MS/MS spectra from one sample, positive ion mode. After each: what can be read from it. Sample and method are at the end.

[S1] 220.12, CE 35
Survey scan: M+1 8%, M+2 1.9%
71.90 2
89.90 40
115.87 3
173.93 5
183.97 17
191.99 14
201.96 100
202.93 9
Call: Ion formula probably C9H18NO5+. This spectrum alone may not be enough to confirm it. Retention 299 s.

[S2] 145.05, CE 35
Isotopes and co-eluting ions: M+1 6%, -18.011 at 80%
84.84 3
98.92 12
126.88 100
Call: Ion formula probably C6H9O4+. This spectrum alone may not be enough to confirm it. Retention 299 s.

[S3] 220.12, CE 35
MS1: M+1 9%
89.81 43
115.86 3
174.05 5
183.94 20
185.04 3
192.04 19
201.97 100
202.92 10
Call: Ion formula probably C9H18NO5+. This spectrum alone may not be enough to confirm it. Retention 300 s.

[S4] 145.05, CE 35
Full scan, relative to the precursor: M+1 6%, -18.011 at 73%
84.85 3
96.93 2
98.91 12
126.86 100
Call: Ion formula probably C6H9O4+. This spectrum alone may not be enough to confirm it. Retention 302 s.

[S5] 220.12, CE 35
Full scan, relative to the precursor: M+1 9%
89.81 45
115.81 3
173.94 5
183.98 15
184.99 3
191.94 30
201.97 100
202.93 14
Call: Ion formula probably C9H18NO5+. This spectrum alone may not be enough to confirm it. Retention 302 s.

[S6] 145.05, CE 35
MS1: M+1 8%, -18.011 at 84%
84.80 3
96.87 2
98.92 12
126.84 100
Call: Ion formula probably C6H9O4+. This spectrum alone may not be enough to confirm it. Retention 304 s.

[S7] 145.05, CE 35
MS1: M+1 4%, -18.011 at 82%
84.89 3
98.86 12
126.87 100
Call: Ion formula probably C6H9O4+. This spectrum alone may not be enough to confirm it. Retention 306 s.

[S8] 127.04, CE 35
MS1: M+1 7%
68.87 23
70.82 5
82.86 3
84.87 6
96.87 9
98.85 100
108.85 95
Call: Ion formula probably C6H7O3+. This spectrum alone may not be enough to confirm it. Retention 307 s.

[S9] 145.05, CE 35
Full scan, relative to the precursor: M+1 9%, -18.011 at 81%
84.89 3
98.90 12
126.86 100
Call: Ion formula probably C6H9O4+. This spectrum alone may not be enough to confirm it. Retention 309 s.

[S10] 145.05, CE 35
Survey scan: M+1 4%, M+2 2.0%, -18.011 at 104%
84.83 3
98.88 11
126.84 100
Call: Ion formula probably C6H9O4+. This spectrum alone may not be enough to confirm it. Retention 311 s.

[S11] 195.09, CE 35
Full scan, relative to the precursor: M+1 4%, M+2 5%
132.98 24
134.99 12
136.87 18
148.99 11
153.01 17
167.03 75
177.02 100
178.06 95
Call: Ion formula probably C8H11N4O2+. This spectrum alone may not be enough to confirm it. Retention 312 s.

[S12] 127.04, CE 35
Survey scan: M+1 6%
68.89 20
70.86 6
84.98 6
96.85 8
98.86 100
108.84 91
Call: Ion formula probably C6H7O3+. This spectrum alone may not be enough to confirm it. Retention 314 s.

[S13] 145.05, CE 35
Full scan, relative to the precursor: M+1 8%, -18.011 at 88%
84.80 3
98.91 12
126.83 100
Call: Ion formula probably C6H9O4+. This spectrum alone may not be enough to confirm it. Retention 315 s.

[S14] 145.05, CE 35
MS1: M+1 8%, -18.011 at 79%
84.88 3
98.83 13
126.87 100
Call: Ion formula probably C6H9O4+. This spectrum alone may not be enough to confirm it. Retention 317 s.

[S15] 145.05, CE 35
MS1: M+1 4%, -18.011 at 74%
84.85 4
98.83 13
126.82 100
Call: Ion formula probably C6H9O4+. This spectrum alone may not be enough to confirm it. Retention 319 s.

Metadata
Source given for the study: Solanum lycopersicum
Acquired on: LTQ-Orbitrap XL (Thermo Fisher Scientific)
Sample: dev stage: stage 4 fruit; organism: Solanum lycopersicum; isolate: KTP001
Data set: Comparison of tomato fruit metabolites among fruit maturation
